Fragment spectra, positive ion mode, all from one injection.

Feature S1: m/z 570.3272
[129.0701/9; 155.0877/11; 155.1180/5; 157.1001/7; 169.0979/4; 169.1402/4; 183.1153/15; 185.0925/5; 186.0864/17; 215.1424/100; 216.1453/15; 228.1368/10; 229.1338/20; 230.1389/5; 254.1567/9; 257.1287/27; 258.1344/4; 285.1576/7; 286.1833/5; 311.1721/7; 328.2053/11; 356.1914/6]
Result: Tentative composition C25H44N7O8+. tR 2.9 min.
Peak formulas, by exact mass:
129.0701 C10H9+
155.1180 C8H15N2O+
157.1001 C12H13+
169.0979 C8H13N2O2+
183.1153 C14H15+
185.0925 C8H13N2O3+
186.0864 C7H12N3O3+
215.1424 C15H19O+
228.1368 C15H18NO+
229.1338 C14H17N2O+
257.1287 C15H17N2O2+
286.1833 C7H24N7O5+
356.1914 C15H26N5O5+

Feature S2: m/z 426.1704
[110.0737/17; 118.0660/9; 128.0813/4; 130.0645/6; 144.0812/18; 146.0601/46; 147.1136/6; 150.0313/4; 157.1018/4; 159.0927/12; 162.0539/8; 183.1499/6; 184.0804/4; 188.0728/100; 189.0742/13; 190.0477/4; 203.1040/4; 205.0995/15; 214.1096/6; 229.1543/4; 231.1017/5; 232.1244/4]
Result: Low-mass fragments fit 144.0812 C10H10N+, 130.0645 C9H8N+, 118.0660 C8H8N+. tR 3.5 min.

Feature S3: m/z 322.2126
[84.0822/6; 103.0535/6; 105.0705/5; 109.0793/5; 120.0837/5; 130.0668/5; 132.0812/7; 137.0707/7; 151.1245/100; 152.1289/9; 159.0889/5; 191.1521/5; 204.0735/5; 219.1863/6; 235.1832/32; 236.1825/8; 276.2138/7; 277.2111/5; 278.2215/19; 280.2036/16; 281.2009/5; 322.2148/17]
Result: Tentative formulas, best first: C15H33NO4P+, score 0.25. Losses from the precursor: C2H2O to 280.2036, CO2 to 278.2215. Low-mass fragments fit 132.0812 C9H10N+, 103.0535 C8H7+. tR 3.5 min.

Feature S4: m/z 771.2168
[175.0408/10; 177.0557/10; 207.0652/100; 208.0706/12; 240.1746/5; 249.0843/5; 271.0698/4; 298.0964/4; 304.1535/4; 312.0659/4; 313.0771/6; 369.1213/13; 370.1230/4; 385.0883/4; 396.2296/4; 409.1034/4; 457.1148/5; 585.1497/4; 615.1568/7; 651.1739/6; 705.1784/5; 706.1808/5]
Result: Tentative composition C37H39O18+. This scan alone may not settle the call. tR 3.7 min.
Peak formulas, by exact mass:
207.0652 C11H11O4+
313.0771 C10H17O11+
385.0883 C20H17O8+
615.1568 C26H31O17+
651.1739 C33H31O14+
705.1784 C36H33O15+

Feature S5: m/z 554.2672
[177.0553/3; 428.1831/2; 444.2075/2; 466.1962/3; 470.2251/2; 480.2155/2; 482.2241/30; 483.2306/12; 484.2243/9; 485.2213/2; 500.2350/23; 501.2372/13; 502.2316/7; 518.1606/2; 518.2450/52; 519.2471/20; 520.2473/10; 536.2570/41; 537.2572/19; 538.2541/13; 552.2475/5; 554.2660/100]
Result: Losses from the precursor: H2O to 536.2570, 2 H2O to 518.2450, 3 H2O to 500.2350. tR 3.8 min.

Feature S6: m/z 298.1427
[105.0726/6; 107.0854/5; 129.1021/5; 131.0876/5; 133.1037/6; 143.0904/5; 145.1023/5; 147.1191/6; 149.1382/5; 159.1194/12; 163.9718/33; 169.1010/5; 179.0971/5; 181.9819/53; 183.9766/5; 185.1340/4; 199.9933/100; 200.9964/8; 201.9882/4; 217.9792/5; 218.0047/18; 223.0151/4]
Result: Low-mass fragments fit 169.1010 C13H13+, 107.0854 C8H11+. tR 3.9 min.

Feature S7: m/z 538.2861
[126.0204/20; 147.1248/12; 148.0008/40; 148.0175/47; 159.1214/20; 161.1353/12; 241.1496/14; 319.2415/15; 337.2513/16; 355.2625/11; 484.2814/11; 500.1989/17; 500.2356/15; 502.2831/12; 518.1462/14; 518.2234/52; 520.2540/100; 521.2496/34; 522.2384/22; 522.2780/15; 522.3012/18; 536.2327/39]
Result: Low-mass fragments fit 147.1248 C5H15N4O+. tR 4.0 min.

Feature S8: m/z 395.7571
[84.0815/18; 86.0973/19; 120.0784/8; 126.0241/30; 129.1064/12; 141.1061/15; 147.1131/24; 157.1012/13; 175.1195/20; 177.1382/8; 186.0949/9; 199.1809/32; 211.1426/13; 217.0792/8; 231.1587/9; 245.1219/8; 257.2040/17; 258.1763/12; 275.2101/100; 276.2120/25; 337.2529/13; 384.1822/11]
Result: Low-mass fragments fit 157.1012 C12H13+, 86.0973 C5H12N+, 84.0815 C5H10N+. Often a marker: 86.0973 (leucine or isoleucine immonium), 84.0815 (lysine or pipecolate immonium); isomers are possible. tR 4.1 min.

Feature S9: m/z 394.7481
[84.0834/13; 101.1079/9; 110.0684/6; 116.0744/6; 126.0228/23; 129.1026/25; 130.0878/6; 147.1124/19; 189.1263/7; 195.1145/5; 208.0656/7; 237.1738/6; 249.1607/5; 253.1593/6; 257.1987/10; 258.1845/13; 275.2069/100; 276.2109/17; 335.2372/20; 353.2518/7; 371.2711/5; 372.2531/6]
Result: Low-mass fragments fit 129.1026 C6H13N2O+, 101.1079 C5H13N2+. tR 4.2 min.

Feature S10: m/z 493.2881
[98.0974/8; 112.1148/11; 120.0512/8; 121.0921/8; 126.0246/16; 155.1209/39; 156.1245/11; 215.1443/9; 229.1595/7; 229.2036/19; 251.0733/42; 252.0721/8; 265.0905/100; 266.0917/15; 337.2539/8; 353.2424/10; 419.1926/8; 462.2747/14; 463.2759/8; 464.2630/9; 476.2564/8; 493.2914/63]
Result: Low-mass fragments fit 98.0974 C6H12N+. tR 4.3 min.

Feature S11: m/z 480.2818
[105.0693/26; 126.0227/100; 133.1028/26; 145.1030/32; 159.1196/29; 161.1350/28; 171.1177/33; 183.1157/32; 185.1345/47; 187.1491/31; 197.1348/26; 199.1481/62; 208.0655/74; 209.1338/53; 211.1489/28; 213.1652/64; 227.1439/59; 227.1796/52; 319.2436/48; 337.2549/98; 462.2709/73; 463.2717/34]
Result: Losses from the precursor: H2O to 462.2709. Low-mass fragments fit 171.1177 C13H15+, 105.0693 C8H9+. tR 4.4 min.

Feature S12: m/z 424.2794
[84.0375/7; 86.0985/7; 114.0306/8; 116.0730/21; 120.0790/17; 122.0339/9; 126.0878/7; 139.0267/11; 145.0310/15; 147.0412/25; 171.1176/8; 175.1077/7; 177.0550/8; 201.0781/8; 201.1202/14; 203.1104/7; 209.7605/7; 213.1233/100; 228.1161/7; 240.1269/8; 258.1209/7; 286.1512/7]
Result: Low-mass fragments fit 171.1176 C13H15+. tR 4.6 min.

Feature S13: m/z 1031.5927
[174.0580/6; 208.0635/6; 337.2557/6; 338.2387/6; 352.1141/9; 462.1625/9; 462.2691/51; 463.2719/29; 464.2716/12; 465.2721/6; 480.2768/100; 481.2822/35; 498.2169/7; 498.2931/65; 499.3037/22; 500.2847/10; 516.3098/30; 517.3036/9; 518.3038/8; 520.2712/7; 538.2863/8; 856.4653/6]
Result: Tentative composition C52H91N2O14S2+. This scan alone may not settle the call. tR 4.7 min.
Peak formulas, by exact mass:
174.0580 C7H12NO2S+
208.0635 C7H14NO4S+
352.1141 C24H18NS+
856.4653 C44H74NO11S2+

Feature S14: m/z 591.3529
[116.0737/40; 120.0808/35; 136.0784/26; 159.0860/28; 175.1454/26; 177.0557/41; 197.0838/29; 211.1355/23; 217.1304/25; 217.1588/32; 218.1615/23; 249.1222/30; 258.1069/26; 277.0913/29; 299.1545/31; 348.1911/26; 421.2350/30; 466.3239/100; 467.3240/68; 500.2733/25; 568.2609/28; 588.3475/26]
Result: Low-mass fragments fit 120.0808 C8H10N+. Often a marker: 120.0808 (phenylalanine immonium); isomers are possible. tR 4.7 min.

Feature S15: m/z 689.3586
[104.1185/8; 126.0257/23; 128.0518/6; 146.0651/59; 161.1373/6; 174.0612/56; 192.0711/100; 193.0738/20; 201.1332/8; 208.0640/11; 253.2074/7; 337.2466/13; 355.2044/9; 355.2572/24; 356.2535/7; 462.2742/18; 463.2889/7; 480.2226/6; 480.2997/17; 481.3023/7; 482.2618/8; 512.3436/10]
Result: Low-mass fragments fit 104.1185 C4H14N3+. tR 4.8 min.

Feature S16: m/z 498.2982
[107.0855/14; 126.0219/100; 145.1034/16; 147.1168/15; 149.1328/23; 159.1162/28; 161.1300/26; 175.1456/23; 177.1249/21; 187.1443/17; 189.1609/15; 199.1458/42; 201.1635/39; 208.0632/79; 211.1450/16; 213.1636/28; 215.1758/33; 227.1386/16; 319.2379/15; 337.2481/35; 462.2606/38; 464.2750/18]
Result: Low-mass fragments fit 159.1162 C12H15+, 149.1328 C11H17+, 147.1168 C11H15+, 107.0855 C8H11+. tR 4.8 min.

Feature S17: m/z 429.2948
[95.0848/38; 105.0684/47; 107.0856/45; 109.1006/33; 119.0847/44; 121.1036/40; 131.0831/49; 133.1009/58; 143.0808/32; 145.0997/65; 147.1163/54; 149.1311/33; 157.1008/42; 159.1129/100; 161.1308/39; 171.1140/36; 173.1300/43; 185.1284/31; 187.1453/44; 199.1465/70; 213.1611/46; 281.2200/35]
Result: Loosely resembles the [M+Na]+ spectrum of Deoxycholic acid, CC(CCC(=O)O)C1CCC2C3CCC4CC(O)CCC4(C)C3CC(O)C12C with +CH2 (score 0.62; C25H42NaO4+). Tentative formulas, best first: C25H42NaO4+, score 0.11. Low-mass fragments fit 157.1008 C12H13+, 147.1163 C11H15+, 143.0808 C6H11N2O2+, 133.1009 C10H13+, 109.1006 C8H13+, 107.0856 C8H11+, 95.0848 C7H11+. tR 5.3 min.

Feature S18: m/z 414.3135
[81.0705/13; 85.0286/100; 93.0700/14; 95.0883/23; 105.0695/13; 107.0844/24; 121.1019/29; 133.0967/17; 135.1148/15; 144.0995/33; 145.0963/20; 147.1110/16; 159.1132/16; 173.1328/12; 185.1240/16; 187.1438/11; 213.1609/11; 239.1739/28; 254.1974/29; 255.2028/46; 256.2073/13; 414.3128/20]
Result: Low-mass fragments fit 173.1328 C13H17+, 145.0963 C6H13N2O2+, 121.1019 C9H13+, 105.0695 C8H9+, 93.0700 C7H9+, 85.0286 C4H5O2+, 81.0705 C6H9+. tR 5.5 min.

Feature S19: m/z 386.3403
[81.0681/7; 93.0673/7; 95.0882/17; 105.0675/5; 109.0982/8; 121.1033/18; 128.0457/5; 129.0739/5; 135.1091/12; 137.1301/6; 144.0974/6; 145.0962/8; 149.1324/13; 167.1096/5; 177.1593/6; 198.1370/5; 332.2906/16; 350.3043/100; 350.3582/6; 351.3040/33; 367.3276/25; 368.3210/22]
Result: Losses from the precursor: H2O + NH3 to 351.3040. Low-mass fragments fit 149.1324 C11H17+, 145.0962 C6H13N2O2+. tR 5.6 min.

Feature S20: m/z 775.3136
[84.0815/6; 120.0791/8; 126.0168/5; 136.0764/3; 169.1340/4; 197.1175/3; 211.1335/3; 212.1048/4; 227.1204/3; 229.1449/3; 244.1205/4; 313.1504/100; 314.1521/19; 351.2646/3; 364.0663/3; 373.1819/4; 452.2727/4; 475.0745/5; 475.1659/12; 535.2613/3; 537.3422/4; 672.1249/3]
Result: C40H47N4O12+; most likely C40H46N4O12 as [M+H]+. No structure assigned. This scan alone may not settle the call. tR 5.7 min.
Peak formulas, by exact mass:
84.0815 C5H10N+
452.2727 C23H38N3O6+

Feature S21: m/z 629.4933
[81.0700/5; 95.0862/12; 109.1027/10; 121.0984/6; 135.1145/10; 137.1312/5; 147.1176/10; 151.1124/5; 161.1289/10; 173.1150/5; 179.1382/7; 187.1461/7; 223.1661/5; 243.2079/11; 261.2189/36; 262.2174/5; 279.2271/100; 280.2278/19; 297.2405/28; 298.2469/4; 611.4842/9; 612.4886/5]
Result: Low-mass fragments fit 147.1176 C11H15+, 95.0862 C7H11+, 81.0700 C6H9+. tR 5.8 min.

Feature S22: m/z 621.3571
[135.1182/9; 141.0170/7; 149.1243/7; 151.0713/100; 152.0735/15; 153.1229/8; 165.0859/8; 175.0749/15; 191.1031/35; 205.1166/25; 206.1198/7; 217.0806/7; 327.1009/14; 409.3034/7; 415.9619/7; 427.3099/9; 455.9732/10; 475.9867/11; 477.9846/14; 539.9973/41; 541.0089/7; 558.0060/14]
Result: Tentative composition C34H53O10+. This scan alone may not settle the call. Some main peaks are unassigned, so the spectrum may be mixed. tR 6.0 min.

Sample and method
Organism: Mus musculus
Mass spectrometer: maXis
Study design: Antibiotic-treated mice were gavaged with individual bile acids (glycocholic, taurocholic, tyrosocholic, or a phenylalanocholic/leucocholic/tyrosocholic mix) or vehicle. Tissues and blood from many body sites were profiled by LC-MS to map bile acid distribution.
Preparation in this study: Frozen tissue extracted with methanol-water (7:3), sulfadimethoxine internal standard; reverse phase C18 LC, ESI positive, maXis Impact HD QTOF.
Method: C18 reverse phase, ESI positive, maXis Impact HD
Health: healthy
Extract: methanol-water (7:3)
Treatment: vehicle gavage
Material: ileum
Background: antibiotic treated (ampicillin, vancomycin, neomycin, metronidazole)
Title: Antibiotic Mice All Tissue
